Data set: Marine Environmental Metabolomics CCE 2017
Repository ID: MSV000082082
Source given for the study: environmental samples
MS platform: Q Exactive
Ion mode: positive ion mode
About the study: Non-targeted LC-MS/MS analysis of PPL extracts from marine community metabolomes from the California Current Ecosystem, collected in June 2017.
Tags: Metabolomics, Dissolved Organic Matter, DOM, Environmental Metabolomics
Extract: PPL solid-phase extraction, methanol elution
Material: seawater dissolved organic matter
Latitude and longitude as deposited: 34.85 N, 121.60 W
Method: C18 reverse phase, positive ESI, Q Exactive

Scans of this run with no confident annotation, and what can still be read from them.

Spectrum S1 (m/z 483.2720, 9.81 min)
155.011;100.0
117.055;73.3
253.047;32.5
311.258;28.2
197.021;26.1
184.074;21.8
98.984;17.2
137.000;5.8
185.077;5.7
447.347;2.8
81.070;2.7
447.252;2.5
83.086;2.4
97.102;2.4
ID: Fragments with one fitting formula: 117.055 C5H9O3+. Formula: undetermined. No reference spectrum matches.

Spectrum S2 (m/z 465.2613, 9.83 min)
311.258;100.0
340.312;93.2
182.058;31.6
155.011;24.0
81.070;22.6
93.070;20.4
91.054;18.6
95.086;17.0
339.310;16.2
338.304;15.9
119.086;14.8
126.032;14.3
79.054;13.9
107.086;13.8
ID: Fragments with one fitting formula: 119.086 C9H11+, 107.086 C8H11+, 95.086 C7H11+, 93.070 C7H9+, 91.054 C7H7+, 81.070 C6H9+, 79.054 C6H7+. Formula: undetermined. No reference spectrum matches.

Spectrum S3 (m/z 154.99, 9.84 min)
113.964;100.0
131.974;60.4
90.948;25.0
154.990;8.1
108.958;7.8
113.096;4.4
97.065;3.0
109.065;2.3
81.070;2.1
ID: Probably not a sample metabolite as such: iron adduct ion, FeC4H7N2O+. (p = 0.92)
